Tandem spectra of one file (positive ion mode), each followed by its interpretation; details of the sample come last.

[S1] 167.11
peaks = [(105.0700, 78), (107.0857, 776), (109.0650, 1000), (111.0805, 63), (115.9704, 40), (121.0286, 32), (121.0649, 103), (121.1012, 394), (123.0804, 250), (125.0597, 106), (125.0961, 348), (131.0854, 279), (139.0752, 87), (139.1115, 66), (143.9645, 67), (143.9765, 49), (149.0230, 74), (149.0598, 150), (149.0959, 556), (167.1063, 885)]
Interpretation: No formula scored well. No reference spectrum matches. Elutes at 35 s.

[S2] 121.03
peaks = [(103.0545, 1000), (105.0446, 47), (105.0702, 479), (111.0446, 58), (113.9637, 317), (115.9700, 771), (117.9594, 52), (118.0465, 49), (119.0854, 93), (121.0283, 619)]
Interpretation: No formula scored well. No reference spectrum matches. Elutes at 32 s.

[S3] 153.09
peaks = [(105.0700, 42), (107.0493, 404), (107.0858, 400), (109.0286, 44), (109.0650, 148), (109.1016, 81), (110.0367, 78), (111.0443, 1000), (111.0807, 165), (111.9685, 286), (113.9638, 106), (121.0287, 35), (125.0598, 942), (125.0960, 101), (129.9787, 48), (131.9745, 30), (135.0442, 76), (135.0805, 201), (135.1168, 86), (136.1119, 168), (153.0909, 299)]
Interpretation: Small ions: 135.0805 C9H11O+, 125.0960 C8H13O+, 125.0598 C7H9O2+, 111.0807 C7H11O+, 111.0443 C6H7O2+, 109.1016 C8H13+, 109.0650 C7H9O+, 107.0858 C8H11+, 107.0493 C7H7O+. No formula scored well. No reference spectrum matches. Elutes at 32 s.

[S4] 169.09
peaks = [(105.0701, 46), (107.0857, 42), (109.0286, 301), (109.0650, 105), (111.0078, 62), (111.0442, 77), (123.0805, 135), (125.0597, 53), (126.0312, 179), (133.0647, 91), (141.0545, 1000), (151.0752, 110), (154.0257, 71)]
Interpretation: No formula scored well. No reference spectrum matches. Elutes at 36 s.

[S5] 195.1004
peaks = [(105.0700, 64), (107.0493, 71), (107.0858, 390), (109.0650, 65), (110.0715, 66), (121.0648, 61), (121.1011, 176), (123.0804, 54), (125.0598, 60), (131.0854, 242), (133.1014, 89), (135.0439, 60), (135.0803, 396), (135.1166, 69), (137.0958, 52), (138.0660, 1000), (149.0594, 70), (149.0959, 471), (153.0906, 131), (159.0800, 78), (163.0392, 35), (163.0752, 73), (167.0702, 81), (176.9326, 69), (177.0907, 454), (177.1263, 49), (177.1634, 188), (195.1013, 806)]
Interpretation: Small ions: 149.0959 C10H13O+, 138.0660 C6H8N3O+, 135.1166 C10H15+, 135.0803 C9H11O+, 133.1014 C10H13+, 131.0854 C10H11+, 125.0598 C7H9O2+, 123.0804 C8H11O+, 121.0648 C8H9O+, 109.0650 C7H9O+, 107.0858 C8H11+, 107.0493 C7H7O+, 105.0700 C8H9+. No formula scored well. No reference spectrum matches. Elutes at 36 s.

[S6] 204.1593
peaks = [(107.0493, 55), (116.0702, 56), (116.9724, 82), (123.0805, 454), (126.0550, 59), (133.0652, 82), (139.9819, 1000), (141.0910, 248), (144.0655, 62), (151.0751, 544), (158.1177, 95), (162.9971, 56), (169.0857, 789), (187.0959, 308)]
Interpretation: Small ions: 158.1177 C8H16NO2+, 116.0702 C5H10NO2+. No formula scored well. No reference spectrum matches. Elutes at 33 s.

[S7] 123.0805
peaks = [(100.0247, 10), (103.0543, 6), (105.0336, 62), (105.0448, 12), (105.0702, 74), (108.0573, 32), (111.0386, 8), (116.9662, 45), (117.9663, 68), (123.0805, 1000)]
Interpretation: Small ions: 105.0702 C8H9+. No formula scored well. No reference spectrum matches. Elutes at 37 s.

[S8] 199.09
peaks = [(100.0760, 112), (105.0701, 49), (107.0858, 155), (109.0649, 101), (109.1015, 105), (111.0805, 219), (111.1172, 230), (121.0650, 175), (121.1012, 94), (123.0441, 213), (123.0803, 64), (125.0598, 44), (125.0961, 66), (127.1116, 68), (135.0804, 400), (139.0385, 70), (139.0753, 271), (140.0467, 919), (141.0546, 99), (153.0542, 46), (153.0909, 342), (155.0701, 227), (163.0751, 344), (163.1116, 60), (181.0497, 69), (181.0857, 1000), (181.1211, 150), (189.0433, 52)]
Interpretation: Small ions: 163.1116 C11H15O+, 135.0804 C9H11O+, 125.0961 C8H13O+, 123.0803 C8H11O+, 121.0650 C8H9O+, 111.1172 C8H15+, 111.0805 C7H11O+, 109.1015 C8H13+, 109.0649 C7H9O+, 107.0858 C8H11+, 100.0760 C5H10NO+. No formula scored well. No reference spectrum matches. Elutes at 36 s.

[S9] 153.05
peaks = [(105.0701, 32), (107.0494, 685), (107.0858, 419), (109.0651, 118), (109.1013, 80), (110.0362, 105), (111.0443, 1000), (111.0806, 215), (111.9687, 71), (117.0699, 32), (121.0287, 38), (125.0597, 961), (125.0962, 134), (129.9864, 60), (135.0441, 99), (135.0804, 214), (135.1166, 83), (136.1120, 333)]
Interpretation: No formula scored well. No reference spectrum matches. Elutes at 36 s.

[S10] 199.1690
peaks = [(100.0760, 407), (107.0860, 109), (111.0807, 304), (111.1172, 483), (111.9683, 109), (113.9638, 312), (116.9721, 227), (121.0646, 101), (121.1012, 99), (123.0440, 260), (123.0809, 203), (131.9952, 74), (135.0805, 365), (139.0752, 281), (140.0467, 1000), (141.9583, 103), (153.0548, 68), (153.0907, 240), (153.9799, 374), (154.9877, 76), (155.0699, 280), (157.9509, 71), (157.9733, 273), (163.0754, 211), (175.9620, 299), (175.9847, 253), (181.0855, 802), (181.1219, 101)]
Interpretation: Small ions: 111.1172 C8H15+, 111.0807 C7H11O+. No formula scored well. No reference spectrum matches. Elutes at 32 s.

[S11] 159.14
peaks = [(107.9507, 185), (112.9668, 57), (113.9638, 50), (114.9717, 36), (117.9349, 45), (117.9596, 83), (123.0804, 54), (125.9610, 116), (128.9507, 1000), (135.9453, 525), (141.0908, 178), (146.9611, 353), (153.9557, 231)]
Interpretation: Reads as inorganic or metal-containing ion. (p = 0.80). Elutes at 32 s.

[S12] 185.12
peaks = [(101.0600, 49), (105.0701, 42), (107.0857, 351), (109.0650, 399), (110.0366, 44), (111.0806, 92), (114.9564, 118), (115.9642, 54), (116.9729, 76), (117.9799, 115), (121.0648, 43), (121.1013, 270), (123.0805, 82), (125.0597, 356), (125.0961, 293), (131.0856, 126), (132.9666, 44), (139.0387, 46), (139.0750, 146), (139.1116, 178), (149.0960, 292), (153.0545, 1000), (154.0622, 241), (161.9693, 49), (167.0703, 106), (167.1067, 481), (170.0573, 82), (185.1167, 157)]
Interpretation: Reads as inorganic or metal-containing ion. This scan alone may not settle the call. (p = 0.78). Elutes at 37 s.

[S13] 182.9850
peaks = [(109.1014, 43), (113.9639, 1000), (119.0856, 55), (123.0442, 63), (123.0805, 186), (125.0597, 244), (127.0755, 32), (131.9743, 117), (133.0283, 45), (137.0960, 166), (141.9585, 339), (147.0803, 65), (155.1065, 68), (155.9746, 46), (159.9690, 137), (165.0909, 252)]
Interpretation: Likely iron adduct ion: FeC5H7N2O2+. (p = 0.93). Elutes at 33 s.

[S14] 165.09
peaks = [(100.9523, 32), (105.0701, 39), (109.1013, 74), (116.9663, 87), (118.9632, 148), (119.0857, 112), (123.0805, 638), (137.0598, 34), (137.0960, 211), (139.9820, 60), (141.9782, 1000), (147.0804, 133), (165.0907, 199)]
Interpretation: Small ions: 137.0960 C9H13O+, 123.0805 C8H11O+, 119.0857 C9H11+, 109.1013 C8H13+. No formula scored well. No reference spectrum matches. Elutes at 36 s.

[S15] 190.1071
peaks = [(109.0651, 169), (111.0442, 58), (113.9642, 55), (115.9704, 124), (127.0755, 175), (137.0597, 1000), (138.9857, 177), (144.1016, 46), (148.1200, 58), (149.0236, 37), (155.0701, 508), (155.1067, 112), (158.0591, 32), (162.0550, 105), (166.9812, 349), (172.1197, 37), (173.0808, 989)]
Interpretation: Small ions: 127.0755 C7H11O2+. No formula scored well. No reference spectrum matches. Elutes at 35 s.

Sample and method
The study covers: Homo sapiens, Felis catus
MS platform: qExactive
Preparation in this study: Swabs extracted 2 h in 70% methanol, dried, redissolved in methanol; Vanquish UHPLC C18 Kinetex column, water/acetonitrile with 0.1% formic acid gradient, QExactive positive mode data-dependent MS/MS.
Study design: Swab samples from skin, mouth, stool, fermented foods and household surfaces were collected from people who ferment foods at home, to study the chemical ecology of home food fermentation. Samples were analysed by untargeted LC-MS/MS within 48 hours of collection.
Sample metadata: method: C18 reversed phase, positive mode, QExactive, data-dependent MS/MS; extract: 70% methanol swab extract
Title: Fermentation Festival Samples GNPS
MassIVE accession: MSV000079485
